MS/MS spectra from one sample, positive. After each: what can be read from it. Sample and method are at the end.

Scan(Spectrum="F1", PrecursorCharge="1+", Precursor=497.3131, peak_list={70.0655: (37, "C4H8N+"), 72.0811: (19, "C4H10N+"), 84.0810: (30, "C5H10N+"), 86.0966: (14, "C5H12N+"), 98.0966: (40, "C6H12N+"), 100.0757: (25, "C5H10NO+"), 106.0653: (20, "C7H8N+"), 107.0492: (23, "C7H7O+"), 109.0285: (18, "C6H5O2+"), 110.0715: (13, "C5H8N3+"), 112.1122: (100, "C7H14N+"), 116.0708: (19, "C5H10NO2+"), 129.1387: (54, "C7H17N2+"), 130.0498: (8, "C5H8NO3+"), 146.0602: (62, "C9H8NO+"), 147.0443: (44, "C9H7O2+"), 147.0765: (8, "C5H11N2O3+"), 155.1181: (25, "C8H15N2O+"), 156.0771: (14, "C6H10N3O2+"), 160.0428: 10, 174.0546: (20, "C10H8NO2+"), 192.0656: (21, "C10H10NO3+"), 204.1023: (43, "C12H14NO2+"), 206.1176: (15, "C12H16NO2+"), 213.1229: (16, "C10H17N2O3+"), 215.1391: (8, "C10H19N2O3+"), 224.1032: (18, "C10H14N3O3+"), 275.1757: (10, "C16H23N2O2+"), 277.1914: (12, "C16H25N2O2+"), 303.1708: (16, "C17H23N2O3+ (C11H18N2O lost)"), 348.2283: (11, "C19H30N3O3+ (C9H11NO lost)"), 360.2277: (13, "C20H30N3O3+ (C8H11NO lost)"), 362.2439: (29, "C20H32N3O3+ (C8H9NO lost)"), 377.2551: (42, "C20H33N4O3+ (C8H8O lost)"), 378.2587: 10, 497.3124: (79, "C28H41N4O4+ precursor")})
C28H41N4O4+; most likely C28H40N4O4 as [M+H]+. No structure assigned. Estimated probability 0.89. Retention time: 123 s.
Possible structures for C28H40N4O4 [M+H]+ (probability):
  O=C1CC(c2ccc(O)cc2)NCCCNCCCCN(C(=O)CCc2ccc(O)cc2)CCCN1 (in silico) 0.20
  not listed 0.80

Scan(Spectrum="F2", PrecursorCharge="1+", Precursor=302.1503, peak_list={68.0499: (5, "C4H6N+"), 70.0655: (100, "C4H8N+"), 71.0688: 3, 72.0811: (9, "C4H10N+"), 86.0966: (43, "C5H12N+"), 118.0866: 3, 130.0654: (9, "C9H8N+ (C7H12N2O3 lost)"), 143.1181: (7, "C7H15N2O+ (C9H5NO2 lost)"), 144.1022: (21, "C7H14NO2+ (C9H6N2O lost)"), 157.1338: 42, 158.1369: 3, 162.0553: (5, "C9H8NO2+ (C7H12N2O lost)"), 163.0755: 3, 185.1287: 13, 188.0709: (9, "C11H10NO2+ (C5H10N2O lost)"), 195.0919: (18, "C13H11N2+ (C3H9NO3 lost)"), 205.0975: (8, "C11H13N2O2+ (C5H7NO lost)"), 207.0916: 3, 257.0924: (10, "C14H13N2O3+ (C2H7N lost)"), 285.1237: (34, "C16H17N2O3+ (NH3 lost)"), 302.1503: (19, "C16H20N3O3+ precursor")})
Likely prolyltryptophan, O=C(O)C(Cc1c[nH]c2ccccc12)NC(=O)C1CCCN1 or a close isomer (C16H19N3O3, [M+H]+). Estimated probability 0.71. Retention time: 123 s.
Possible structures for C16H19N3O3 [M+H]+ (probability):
  prolyltryptophan, O=C(O)C(Cc1c[nH]c2ccccc12)NC(=O)C1CCCN1 0.71
  not listed 0.29

Scan(Spectrum="F3", PrecursorCharge="1+", Precursor=465.3080, peak_list={70.0655: (27, "C4H8N+"), 72.0811: (13, "C4H10N+"), 81.0337: (5, "C5H5O+"), 84.0810: (13, "C5H10N+"), 84.9472: 4, 85.0285: (4, "C4H5O2+"), 86.0966: (15, "C5H12N+"), 98.0603: (5, "C5H8NO+"), 99.0919: (5, "C5H11N2+"), 100.0758: (100, "C5H10NO+"), 106.0652: (6, "C7H8N+"), 110.0713: (8, "C5H8N3+"), 115.0867: (4, "C5H11N2O+"), 116.0708: (8, "C5H10NO2+"), 120.0807: (5, "C8H10N+"), 129.1024: (12, "C6H13N2O+"), 130.0865: (44, "C6H12NO2+"), 136.0758: (4, "C8H10NO+"), 141.1023: (5, "C7H13N2O+"), 143.0811: 4, 160.0428: 5, 171.1494: (25, "C9H19N2O+"), 180.1022: (7, "C10H14NO2+"), 201.1237: (7, "C9H17N2O3+"), 201.1599: (15, "C10H21N2O2+"), 213.1239: (5, "C10H17N2O3+"), 220.1339: (6, "C13H18NO2+"), 285.1236: 9, 303.1358: 6, 317.2556: (6, "C15H33N4O3+ (C9H8O2 lost)"), 325.0829: 4, 350.6783: 5, 374.7072: 5, 426.1533: 4, 431.0522: 4, 465.3078: (38, "C24H41N4O5+ precursor")})
C24H41N4O5+; most likely C24H40N4O5 as [M+H]+. No structure assigned. Estimated probability 0.72. Retention time: 119 s.
Possible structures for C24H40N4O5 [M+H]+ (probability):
  CC(=O)NCCCNCCCCN(CCCNC(=O)C(C)O)C(=O)CCc1ccc(O)cc1 (in silico) 0.11
  not listed 0.89

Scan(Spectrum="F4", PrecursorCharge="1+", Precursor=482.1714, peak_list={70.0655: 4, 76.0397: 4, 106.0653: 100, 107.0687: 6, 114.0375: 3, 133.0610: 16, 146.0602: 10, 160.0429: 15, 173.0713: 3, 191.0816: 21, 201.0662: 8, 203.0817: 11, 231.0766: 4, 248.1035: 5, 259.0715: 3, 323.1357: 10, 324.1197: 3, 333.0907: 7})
Low-mass fragments fit 106.0653 C7H8N+. No confident formula. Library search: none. Retention time: 124 s.

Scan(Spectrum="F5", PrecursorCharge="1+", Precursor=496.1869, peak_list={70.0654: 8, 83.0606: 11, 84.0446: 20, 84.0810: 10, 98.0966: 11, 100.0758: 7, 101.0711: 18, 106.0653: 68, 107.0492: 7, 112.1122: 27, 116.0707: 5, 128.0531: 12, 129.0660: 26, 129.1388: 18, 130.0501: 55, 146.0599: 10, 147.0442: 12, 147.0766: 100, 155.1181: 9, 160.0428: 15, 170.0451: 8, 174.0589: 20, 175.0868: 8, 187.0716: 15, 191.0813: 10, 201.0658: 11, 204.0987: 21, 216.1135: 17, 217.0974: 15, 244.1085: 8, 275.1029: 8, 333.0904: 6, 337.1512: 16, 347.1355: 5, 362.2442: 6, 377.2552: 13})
Low-mass fragments fit 170.0451 C7H8NO4+, 155.1181 C8H15N2O+, 147.0766 C5H11N2O3+, 146.0599 C9H8NO+, 130.0501 C5H8NO3+, 129.1388 C7H17N2+, 129.0660 C5H9N2O2+, 116.0707 C5H10NO2+, 112.1122 C7H14N+, 107.0492 C7H7O+, 106.0653 C7H8N+, 101.0711 C4H9N2O+, 100.0758 C5H10NO+, 98.0966 C6H12N+, 84.0810 C5H10N+, 84.0446 C4H6NO+, 83.0606 C4H7N2+, 70.0654 C4H8N+. Often a marker: 84.0446 (glutamate or glutamine fragment); isomers are possible. Formula candidates: C21H30N5O7S+, score 0.25. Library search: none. Retention time: 121 s.

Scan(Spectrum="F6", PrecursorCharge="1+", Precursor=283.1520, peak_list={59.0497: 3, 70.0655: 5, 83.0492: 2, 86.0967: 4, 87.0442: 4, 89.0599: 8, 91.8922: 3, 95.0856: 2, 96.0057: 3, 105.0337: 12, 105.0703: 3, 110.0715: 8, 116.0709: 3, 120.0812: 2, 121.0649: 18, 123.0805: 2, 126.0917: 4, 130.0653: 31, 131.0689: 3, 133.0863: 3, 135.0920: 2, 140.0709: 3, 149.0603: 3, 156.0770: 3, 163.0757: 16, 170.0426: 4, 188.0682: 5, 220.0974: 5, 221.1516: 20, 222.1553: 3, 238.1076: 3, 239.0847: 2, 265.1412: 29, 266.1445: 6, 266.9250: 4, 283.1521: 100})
Losses from the precursor: H2O to 265.1412. Formula candidates: C11H19N6O3+, score 0.64. The first would be C11H18N6O3 as [M+H]+. Assuming C11H19N6O3+: main product ions: 265.1412 C11H17N6O2+, 221.1516 C10H17N6+, 156.0770 C6H10N3O2+, 140.0709 C7H10NO2+, 135.0920 C8H11N2+, 126.0917 C7H12NO+, 120.0812 C8H10N+, 116.0709 C5H10NO2+, 110.0715 C5H8N3+, 105.0337 C7H5O+, 95.0856 C7H11+, 87.0442 C4H7O2+, 86.0967 C5H12N+, 83.0492 C5H7O+, 70.0655 C4H8N+, 59.0497 C3H7O+. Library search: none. Retention time: 120 s.

Scan(Spectrum="F7", PrecursorCharge="1+", Precursor=359.2294, peak_list={70.0655: 4, 72.0812: (11, "C4H10N+"), 84.0446: (5, "C4H6NO+"), 86.0966: (11, "C5H12N+"), 105.0336: (37, "C7H5O+"), 118.0864: (13, "C5H12NO2+"), 163.0756: (100, "C10H11O2+ (C6H20N4O3 lost)"), 164.0789: 6, 196.1446: (9, "C10H18N3O+ (C6H13NO4 lost)"), 197.1286: (7, "C10H17N2O2+ (C6H14N2O3 lost)"), 214.1552: 4, 224.1396: 4, 341.2188: (5, "C16H29N4O4+ (H2O lost)")})
[M+H]+ of C16H30N4O5; a weak lead is Gln-Leu-Val, CC(C)CC(NC(=O)C(N)CCC(N)=O)C(=O)NC(C(=O)O)C(C)C or something close to it. Estimated probability 0.50. Retention time: 119 s.

Scan(Spectrum="F8", PrecursorCharge="1+", Precursor=238.1077, peak_list={59.0497: (7, "C3H7O+ (C9H9NO3 lost)"), 105.0336: (18, "C7H5O+ (C5H11NO3 lost)"), 121.0650: (100, "C8H9O+ (piece *CCc1ccc(O)cc1)"), 122.0683: 9, 149.0600: (9, "C9H9O2+ (C3H7NO2 lost)"), 163.0756: (13, "C10H11O2+ (C2H5NO2 lost)"), 179.0816: 4, 220.0972: (20, "C12H14NO3+ (H2O lost)"), 221.1288: 3, 238.1077: (3, "C12H16NO4+ precursor")})
Likely 4-[2-(4-hydroxyphenyl)ethylamino]-4-oxobutanoic acid, O=C(O)CCC(=O)NCCc1ccc(O)cc1 (C12H15NO4, [M+H]+). Estimated probability 0.75. Retention time: 123 s.
Possible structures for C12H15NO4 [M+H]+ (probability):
  4-[2-(4-hydroxyphenyl)ethylamino]-4-oxobutanoic acid, O=C(O)CCC(=O)NCCc1ccc(O)cc1 0.75
  not listed 0.25

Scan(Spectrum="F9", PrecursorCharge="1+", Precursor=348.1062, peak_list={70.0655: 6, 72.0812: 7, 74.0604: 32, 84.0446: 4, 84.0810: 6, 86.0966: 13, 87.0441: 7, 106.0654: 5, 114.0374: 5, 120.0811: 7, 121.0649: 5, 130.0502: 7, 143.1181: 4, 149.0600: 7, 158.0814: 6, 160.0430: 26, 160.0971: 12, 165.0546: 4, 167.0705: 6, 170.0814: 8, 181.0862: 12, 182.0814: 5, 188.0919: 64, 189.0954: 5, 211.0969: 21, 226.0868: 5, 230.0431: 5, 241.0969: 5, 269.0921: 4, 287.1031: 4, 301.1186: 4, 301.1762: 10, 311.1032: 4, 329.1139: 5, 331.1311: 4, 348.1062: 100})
Low-mass fragments fit 170.0814 C8H12NO3+, 160.0971 C7H14NO3+, 158.0814 C7H12NO3+, 143.1181 C7H15N2O+, 130.0502 C5H8NO3+, 121.0649 C8H9O+, 120.0811 C8H10N+, 106.0654 C7H8N+, 87.0441 C4H7O2+, 86.0966 C5H12N+, 84.0810 C5H10N+, 84.0446 C4H6NO+, 74.0604 C3H8NO+, 72.0812 C4H10N+, 70.0655 C4H8N+. Often a marker: 86.0966 (leucine or isoleucine immonium); isomers are possible. No confident formula. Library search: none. Retention time: 123 s.

Scan(Spectrum="F10", PrecursorCharge="1+", Precursor=254.1027, peak_list={69.0703: (4, "C5H9+ (C7H7NO5 lost)"), 70.0655: (5, "C4H8N+ (C8H8O5 lost)"), 76.0396: (17, "C2H6NO2+ (C10H10O3 lost)"), 81.0701: (9, "C6H9+ (C6H7NO5 lost)"), 84.0810: 4, 87.0442: (6, "C4H7O2+ (C8H9NO3 lost)"), 90.0551: 3, 93.0700: 4, 95.0855: (5, "C7H11+ (C5H5NO5 lost)"), 97.0649: (5, "C6H9O+ (C6H7NO4 lost)"), 105.0335: 4, 107.0856: (8, "C8H11+ (C4H5NO5 lost)"), 115.0754: (4, "C6H11O2+ (C6H5NO3 lost)"), 121.0649: 4, 137.0599: (100, "C8H9O2+ (C4H7NO3 lost)"), 138.0630: 7, 140.0317: 3, 149.0599: (13, "C9H9O2+ (C3H7NO3 lost)"), 158.1180: 4, 159.1169: 3, 162.0553: 3, 163.0755: (4, "C10H11O2+ (C2H5NO3 lost)"), 167.1180: 4, 179.0703: (26, "C10H11O3+ (C2H5NO2 lost)"), 180.0738: 3, 192.1020: 3, 209.1286: 4, 213.9229: 3, 219.1379: 4, 233.0109: 6, 237.9456: 3, 238.9299: 6})
C12H16NO5+; most likely C12H15NO5 as [M+H]+. No structure assigned. A better scan would help confirm this. Estimated probability 0.88. Retention time: 118 s.

Scan(Spectrum="F11", PrecursorCharge="1+", Precursor=387.1920, peak_list={60.0813: (71, "C3H10N+"), 70.0655: (54, "C4H8N+"), 72.0811: (100, "C4H10N+"), 74.0604: (10, "C3H8NO+"), 84.0810: (22, "C5H10N+"), 86.0966: (69, "C5H12N+"), 106.0654: (8, "C7H8N+"), 107.0493: (35, "C7H7O+"), 116.0708: (44, "C5H10NO2+"), 119.0494: (11, "C8H7O+"), 120.0810: (11, "C8H10N+"), 121.0650: (36, "C8H9O+"), 130.0499: (8, "C5H8NO3+"), 136.0759: (41, "C8H10NO+"), 137.0599: (15, "C8H9O2+"), 143.1182: (9, "C7H15N2O+"), 147.0443: (23, "C9H7O2+"), 149.0962: (13, "C10H13O+"), 152.1437: (9, "C10H18N+"), 159.0766: (8, "C6H11N2O3+"), 160.0430: 11, 162.0552: (100, "C9H8NO2+"), 163.0586: 13, 163.0757: (15, "C10H11O2+"), 165.0548: (15, "C9H9O3+"), 175.0391: (31, "C10H7O3+"), 179.0705: (21, "C10H11O3+"), 182.0812: (18, "C9H12NO3+"), 195.0762: (16, "C9H11N2O3+ (C12H16O2 lost)"), 207.0656: (85, "C11H11O4+ (C10H16N2O lost)"), 208.0605: (21, "C10H10NO4+ (C11H17NO lost)"), 222.0769: (27, "C11H12NO4+ (C10H15NO lost)"), 241.0796: 30, 300.1241: (9, "C17H18NO4+ (C4H9NO lost)"), 315.1957: (8, "C20H27O3+ (CN2O2 lost)"), 387.1924: (57, "C21H27N2O5+ precursor")})
C21H27N2O5+; most likely C21H27N2O5 as [M]+. No structure assigned. Estimated probability 0.85. Retention time: 124 s.
Possible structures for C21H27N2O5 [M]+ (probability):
  C[N+](C)(C)C(Cc1ccc(O)cc1)C(=O)NC(Cc1ccc(O)cc1)C(=O)O (in silico) 0.22
  not listed 0.78

Scan(Spectrum="F12", PrecursorCharge="1+", Precursor=323.1721, peak_list={70.0656: (7, "C4H8N+"), 72.0812: (9, "C4H10N+"), 84.0811: (5, "C5H10N+"), 91.0544: (5, "C7H7+"), 106.0653: (42, "C7H8N+"), 114.1027: (30, "C5H12N3+"), 115.0868: (10, "C5H11N2O+"), 116.0707: (6, "C5H10NO2+"), 128.0530: 9, 130.0687: 5, 131.1293: (7, "C5H15N4+ (C10H8O4 lost)"), 133.0286: (6, "C8H5O2+ (C7H18N4O2 lost)"), 134.0603: (8, "C8H8NO+ (C7H15N3O3 lost)"), 145.0289: (6, "C9H5O2+ (C6H18N4O2 lost)"), 147.0920: (18, "C9H11N2+ (C6H12N2O4 lost)"), 148.0760: 4, 151.0869: (11, "C8H11N2O+ (C7H12N2O3 lost)"), 160.0430: 16, 161.0235: (21, "C9H5O3+ (C6H18N4O lost)"), 162.0551: (15, "C9H8NO2+ (C6H15N3O2 lost)"), 163.0393: 4, 174.0586: 20, 175.0868: (23, "C10H11N2O+ (C5H12N2O3 lost)"), 177.0549: (33, "C10H9O3+ (C5H14N4O lost)"), 181.0974: (11, "C9H13N2O2+ (C6H10N2O2 lost)"), 189.0695: 15, 191.0852: 7, 193.0498: (100, "C10H9O4+ (C5H14N4 lost)"), 194.0530: 9, 211.1058: 9, 263.1391: (6, "C14H19N2O3+ (CH4N2O lost)"), 264.1234: (8, "C14H18NO4+ (CH5N3 lost)"), 279.1167: 11, 306.1457: (11, "C15H20N3O4+ (NH3 lost)"), 307.1115: 19, 323.1723: (78, "C15H23N4O4+ precursor")})
Ion formula probably C15H23N4O4+. Estimated probability 0.70. Retention time: 122 s.

Scan(Spectrum="F13", PrecursorCharge="1+", Precursor=256.1911, peak_list={112.1122: (1, "C7H14N+ (C7H12O3 lost)"), 129.1388: 2, 149.0599: 1, 203.2233: 1, 220.1698: (5, "C14H22NO+ (2 H2O lost)"), 221.1732: 1, 238.1804: (11, "C14H24NO2+ (H2O lost)"), 239.1838: 2, 251.0706: 1, 256.1909: (100, "C14H26NO3+ precursor")})
C14H26NO3+; most likely C14H25NO3 as [M+H]+. No structure assigned. Estimated probability 0.86. Retention time: 122 s.

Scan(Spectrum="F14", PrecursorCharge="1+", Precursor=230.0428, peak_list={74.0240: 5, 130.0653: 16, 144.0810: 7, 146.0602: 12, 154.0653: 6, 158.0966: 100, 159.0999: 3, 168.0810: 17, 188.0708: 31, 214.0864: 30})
Composition C10H9NNaO4+; not identified further. Another ion of the same compound would help confirm this. Some main peaks are unassigned, so the spectrum may be mixed. Retention time: 119 s.

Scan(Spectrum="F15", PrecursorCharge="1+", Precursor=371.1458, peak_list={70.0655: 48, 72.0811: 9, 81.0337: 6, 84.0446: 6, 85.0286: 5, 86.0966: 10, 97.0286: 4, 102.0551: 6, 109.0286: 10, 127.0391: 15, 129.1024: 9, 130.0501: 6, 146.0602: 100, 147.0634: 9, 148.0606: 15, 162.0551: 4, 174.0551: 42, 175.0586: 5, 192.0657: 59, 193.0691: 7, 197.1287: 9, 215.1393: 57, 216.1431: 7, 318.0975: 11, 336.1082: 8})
Reads as metal adduct ion. Estimated probability 0.52. Retention time: 119 s.

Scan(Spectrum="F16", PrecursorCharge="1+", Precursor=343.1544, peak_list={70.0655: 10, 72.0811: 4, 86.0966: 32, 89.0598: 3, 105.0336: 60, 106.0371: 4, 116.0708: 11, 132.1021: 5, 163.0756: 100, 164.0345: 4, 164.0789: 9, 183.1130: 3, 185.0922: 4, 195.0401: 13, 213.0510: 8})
Low-mass fragments fit 132.1021 C6H14NO2+, 116.0708 C5H10NO2+, 86.0966 C5H12N+, 70.0655 C4H8N+. Often a marker: 86.0966 (leucine or isoleucine immonium); isomers are possible. No confident formula. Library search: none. Retention time: 117 s.

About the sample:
Organism: Mus musculus
MS platform: Q Exactive
Study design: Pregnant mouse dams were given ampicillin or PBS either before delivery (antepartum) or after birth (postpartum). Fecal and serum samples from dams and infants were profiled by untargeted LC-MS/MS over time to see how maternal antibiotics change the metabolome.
Material: feces
Method: C18 positive mode DDA Q Exactive
Title: Maternal Infant Mouse Antibiotics
Keywords: antibiotics, milk
